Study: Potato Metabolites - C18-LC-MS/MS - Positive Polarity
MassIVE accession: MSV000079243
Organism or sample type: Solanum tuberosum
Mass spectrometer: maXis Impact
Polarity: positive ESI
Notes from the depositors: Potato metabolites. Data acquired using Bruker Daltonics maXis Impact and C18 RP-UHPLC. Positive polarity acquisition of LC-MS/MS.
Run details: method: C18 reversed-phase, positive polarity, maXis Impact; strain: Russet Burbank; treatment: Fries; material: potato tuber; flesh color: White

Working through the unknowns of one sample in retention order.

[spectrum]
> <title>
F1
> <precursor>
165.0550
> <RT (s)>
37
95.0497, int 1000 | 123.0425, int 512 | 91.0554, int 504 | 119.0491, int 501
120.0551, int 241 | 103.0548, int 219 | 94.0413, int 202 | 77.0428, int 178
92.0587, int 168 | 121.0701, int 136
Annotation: Composition C9H9O3+; not identified further. A better scan would help confirm this. Confidence 0.98.
Peaks: 119.0491 C8H7O+ (loss of CH2O2); 103.0548 C8H7+ (loss of CH2O3); 95.0497 C6H7O+ (loss of C3H2O2); 94.0413 C6H6O+•; 91.0554 C7H7+ (loss of C2H2O3)

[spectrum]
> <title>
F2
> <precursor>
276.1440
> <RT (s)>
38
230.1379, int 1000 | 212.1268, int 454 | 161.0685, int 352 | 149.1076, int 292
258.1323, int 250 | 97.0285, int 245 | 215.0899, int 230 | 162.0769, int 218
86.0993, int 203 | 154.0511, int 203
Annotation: Tentative composition C12H22NO6+. Confidence 0.59.
Peaks: 258.1323 C12H20NO5+ (loss of H2O); 230.1379 C11H20NO4+ (loss of CH2O2); 215.0899 C10H15O5+ (loss of C2H7NO); 212.1268 C11H18NO3+ (loss of CH2O2 + H2O); 162.0769 C6H12NO4+; 97.0285 C5H5O2+

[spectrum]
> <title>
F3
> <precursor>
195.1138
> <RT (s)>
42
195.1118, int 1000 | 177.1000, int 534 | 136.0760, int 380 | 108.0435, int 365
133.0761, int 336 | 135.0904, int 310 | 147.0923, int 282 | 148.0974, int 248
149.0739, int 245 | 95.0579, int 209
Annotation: Tentative composition C10H15N2O2+.

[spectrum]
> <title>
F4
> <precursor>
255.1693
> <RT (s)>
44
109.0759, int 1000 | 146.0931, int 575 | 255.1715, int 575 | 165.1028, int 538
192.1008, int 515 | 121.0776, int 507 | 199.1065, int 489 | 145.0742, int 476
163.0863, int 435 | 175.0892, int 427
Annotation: Mass differences fit C4H8 to 199.1065. Fragments with one fitting formula: 109.0759 C6H9N2+. Formula candidates: C13H23N2O3+, score 0.13. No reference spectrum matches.

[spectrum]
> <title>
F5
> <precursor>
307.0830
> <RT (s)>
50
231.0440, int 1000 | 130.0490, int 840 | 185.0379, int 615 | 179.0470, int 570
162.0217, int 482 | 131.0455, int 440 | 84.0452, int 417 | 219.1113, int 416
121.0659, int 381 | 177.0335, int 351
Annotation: Tentative composition C15H15O7+. The call may need more than this one scan. Some main peaks are unassigned, so the spectrum may be mixed.

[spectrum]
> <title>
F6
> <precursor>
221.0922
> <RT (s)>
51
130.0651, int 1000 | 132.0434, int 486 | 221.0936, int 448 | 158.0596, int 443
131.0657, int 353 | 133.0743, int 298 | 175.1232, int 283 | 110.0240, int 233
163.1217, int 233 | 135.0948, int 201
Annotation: Likely formula C11H12N2O3 ([M+H]+, ion C11H13N2O3+).

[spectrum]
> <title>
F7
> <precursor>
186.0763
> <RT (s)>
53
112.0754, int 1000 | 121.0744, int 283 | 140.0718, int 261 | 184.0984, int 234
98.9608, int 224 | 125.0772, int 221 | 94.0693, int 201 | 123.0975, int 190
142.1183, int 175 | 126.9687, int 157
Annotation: Likely formula C8H11NO4 ([M+H]+, ion C8H12NO4+). Some main peaks are unassigned, so the spectrum may be mixed.

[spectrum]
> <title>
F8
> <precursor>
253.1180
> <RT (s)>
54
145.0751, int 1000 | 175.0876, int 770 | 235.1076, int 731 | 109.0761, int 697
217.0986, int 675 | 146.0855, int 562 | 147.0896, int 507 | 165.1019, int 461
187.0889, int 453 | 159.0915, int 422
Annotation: Tentative composition C12H17N2O4+. A better scan would help confirm this. Confidence 0.86.
Peaks: 235.1076 C12H15N2O3+ (loss of H2O); 217.0986 C12H13N2O2+ (loss of 2 H2O); 175.0876 C10H11N2O+ (loss of C2H6O3); 165.1019 C9H13N2O+ (loss of C3H4O3); 159.0915 C10H11N2+ (loss of C2H6O4); 145.0751 C9H9N2+; 109.0761 C6H9N2+
